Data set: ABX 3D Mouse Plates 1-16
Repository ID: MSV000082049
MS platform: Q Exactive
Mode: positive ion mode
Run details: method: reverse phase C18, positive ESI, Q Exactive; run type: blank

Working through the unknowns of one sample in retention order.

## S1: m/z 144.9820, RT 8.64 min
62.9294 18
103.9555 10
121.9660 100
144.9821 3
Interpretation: Likely inorganic or metal-containing ion. Estimated probability 0.80.

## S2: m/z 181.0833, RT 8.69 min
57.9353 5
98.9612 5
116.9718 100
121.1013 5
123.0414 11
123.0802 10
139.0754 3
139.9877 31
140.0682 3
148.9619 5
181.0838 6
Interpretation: Best ion formula, uncertain: C8H14NaO3+. This spectrum alone may not be enough to confirm it. Some main peaks are unassigned, so the spectrum may be mixed.

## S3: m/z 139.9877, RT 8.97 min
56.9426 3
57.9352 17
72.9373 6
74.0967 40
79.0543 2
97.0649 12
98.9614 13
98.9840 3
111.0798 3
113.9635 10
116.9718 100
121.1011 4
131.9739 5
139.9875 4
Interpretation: Likely inorganic or metal-containing ion. Estimated probability 0.80.

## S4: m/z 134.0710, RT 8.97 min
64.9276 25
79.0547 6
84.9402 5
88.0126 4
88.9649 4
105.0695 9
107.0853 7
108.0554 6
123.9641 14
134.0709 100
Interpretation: Best ion formula, uncertain: C7H8N3+. This spectrum alone may not be enough to confirm it.

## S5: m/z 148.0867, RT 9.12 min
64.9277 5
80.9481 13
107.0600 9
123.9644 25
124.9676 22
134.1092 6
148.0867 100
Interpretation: Best ion formula, uncertain: C8H10N3+.

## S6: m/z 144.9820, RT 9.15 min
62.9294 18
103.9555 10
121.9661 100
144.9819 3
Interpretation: Likely inorganic or metal-containing ion. Estimated probability 0.80.

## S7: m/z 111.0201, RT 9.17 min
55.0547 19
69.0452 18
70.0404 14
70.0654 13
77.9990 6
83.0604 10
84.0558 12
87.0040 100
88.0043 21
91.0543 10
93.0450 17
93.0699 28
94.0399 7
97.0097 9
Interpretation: Unknown.

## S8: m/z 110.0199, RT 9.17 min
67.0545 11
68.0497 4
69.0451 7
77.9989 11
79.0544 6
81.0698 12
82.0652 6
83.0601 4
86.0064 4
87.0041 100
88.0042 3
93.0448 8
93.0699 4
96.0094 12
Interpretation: Unassigned.

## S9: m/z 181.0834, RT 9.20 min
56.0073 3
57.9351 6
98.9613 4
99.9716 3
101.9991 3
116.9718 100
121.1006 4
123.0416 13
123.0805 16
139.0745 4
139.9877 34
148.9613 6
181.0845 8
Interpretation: Best ion formula, uncertain: C8H14NaO3+. This spectrum alone may not be enough to confirm it. Some main peaks are unassigned, so the spectrum may be mixed.

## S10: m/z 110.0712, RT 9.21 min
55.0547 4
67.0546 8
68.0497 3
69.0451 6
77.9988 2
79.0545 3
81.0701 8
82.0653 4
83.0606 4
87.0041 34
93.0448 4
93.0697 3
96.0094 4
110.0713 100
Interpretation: C5H8N3+; most likely C5H7N3 as [M+H]+. No structure assigned.

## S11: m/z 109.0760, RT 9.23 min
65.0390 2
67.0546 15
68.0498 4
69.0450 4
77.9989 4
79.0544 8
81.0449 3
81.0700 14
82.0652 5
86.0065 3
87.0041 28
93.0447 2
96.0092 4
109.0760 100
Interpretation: C6H9N2+; most likely C6H8N2 as [M+H]+. No structure assigned.

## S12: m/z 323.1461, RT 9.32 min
57.9690 4
73.0824 4
122.8907 4
123.0421 7 <C5H8NaO2+>
193.0827 8
209.0786 5 <C9H14NaO4+ loss of C6H10O2>
219.1006 4
235.1307 13 <C12H20NaO3+ loss of C3H4O3>
265.1040 23 <C12H18NaO5+ loss of C3H6O>
275.2996 4
323.1462 100 <C15H24NaO6+ (precursor)>
Interpretation: Best ion formula, uncertain: C15H24NaO6+. This spectrum alone may not be enough to confirm it. Estimated probability 0.74.

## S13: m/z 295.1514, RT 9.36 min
90.9765 12
123.0415 45 <C5H8NaO2+ loss of C9H16O3>
137.0570 7 <C6H10NaO2+ loss of C8H14O3>
179.0679 48 <C8H12NaO3+ loss of C6H12O2>
191.2442 5
195.0989 39 <C9H16NaO3+ loss of C5H8O2>
235.1300 8 <C12H20NaO3+ loss of C2H4O2>
237.1095 98 <C11H18NaO4+ loss of C3H6O>
295.1516 100 <C14H24NaO5+ (precursor)>
Interpretation: C14H24NaO5+; most likely C14H24O5 as [M+Na]+. No structure assigned. Estimated probability 0.82.
Possible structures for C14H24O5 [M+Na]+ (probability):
  CC(CC1COC(C)(C)O1)C1OC(C)(C)OC1C=O 0.05
  CC=CC1OC(C)(C)OC1C(O)C1COC(C)(C)O1 0.05
  none of these 0.90

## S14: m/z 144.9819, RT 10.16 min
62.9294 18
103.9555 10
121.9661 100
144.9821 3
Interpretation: Likely inorganic or metal-containing ion. Estimated probability 0.80.

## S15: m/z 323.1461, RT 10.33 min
88.0190 6
123.0419 8 <C5H8NaO2+>
193.9806 7
235.1309 16 <C12H20NaO3+ loss of C3H4O3>
265.1040 21 <C12H18NaO5+ loss of C3H6O>
323.1456 100 <C15H24NaO6+ (precursor)>
Interpretation: Best ion formula, uncertain: C15H24NaO6+. Estimated probability 0.82.

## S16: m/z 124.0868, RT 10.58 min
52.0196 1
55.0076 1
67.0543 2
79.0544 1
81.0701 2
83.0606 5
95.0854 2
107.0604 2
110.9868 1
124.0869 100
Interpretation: Composition C6H10N3+; not identified further.

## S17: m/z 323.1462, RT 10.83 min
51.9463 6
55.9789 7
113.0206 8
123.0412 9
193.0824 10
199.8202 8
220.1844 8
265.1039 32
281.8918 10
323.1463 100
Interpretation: Best ion formula, uncertain: C15H24NaO6+.

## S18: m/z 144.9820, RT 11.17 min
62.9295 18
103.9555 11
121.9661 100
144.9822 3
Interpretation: Likely inorganic or metal-containing ion. Estimated probability 0.80.

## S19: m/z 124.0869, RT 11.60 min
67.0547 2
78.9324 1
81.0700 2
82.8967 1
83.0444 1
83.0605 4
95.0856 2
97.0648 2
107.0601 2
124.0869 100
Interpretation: Composition C6H10N3+; not identified further.

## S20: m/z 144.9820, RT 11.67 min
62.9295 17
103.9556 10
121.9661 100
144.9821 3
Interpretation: Likely inorganic or metal-containing ion. Estimated probability 0.80.

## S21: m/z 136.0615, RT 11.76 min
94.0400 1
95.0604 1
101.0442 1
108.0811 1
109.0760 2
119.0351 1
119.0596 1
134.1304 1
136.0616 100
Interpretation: Composition C5H6N5+; not identified further.

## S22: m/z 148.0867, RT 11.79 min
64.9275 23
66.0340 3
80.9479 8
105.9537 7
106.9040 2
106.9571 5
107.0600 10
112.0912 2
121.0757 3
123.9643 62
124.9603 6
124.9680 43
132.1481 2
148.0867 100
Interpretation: Best ion formula, uncertain: C8H10N3+. Some main peaks are unassigned, so the spectrum may be mixed.

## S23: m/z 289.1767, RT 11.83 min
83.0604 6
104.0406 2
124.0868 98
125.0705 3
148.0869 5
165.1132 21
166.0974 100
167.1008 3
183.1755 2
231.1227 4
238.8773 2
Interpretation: No confident match or formula.

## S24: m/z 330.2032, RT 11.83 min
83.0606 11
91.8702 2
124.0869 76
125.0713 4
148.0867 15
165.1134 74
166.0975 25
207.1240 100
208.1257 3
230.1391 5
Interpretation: Unknown.

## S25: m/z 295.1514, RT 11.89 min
80.9482 8
90.9766 100
91.8699 8
123.0415 43 <C5H8NaO2+ loss of C9H16O3>
137.0570 10 <C6H10NaO2+ loss of C8H14O3>
158.9637 37
179.0681 32 <C8H12NaO3+ loss of C6H12O2>
181.0834 13 <C8H14NaO3+ loss of C6H10O2>
195.0991 28 <C9H16NaO3+ loss of C5H8O2>
218.8683 9
237.1099 93 <C11H18NaO4+ loss of C3H6O>
254.1399 10
288.1495 6
295.1524 95 <C14H24NaO5+ (precursor)>
Interpretation: Best ion formula, uncertain: C14H24NaO5+. Estimated probability 0.58.

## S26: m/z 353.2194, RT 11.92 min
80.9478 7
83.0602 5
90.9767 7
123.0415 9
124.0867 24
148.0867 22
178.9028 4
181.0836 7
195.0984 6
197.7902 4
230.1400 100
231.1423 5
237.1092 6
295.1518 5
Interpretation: Not annotated.

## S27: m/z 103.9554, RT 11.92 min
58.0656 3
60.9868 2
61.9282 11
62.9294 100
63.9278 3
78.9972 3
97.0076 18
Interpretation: Likely inorganic or metal-containing ion. Estimated probability 0.80.

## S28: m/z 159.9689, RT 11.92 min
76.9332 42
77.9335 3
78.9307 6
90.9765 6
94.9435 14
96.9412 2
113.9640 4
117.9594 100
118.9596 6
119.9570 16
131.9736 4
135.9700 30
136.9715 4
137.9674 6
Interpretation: Likely inorganic or metal-containing ion. Estimated probability 0.80.

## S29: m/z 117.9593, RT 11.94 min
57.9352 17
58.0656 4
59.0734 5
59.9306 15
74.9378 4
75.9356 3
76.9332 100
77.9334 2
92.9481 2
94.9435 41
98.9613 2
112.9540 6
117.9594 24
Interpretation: Likely inorganic or metal-containing ion. Estimated probability 0.80.
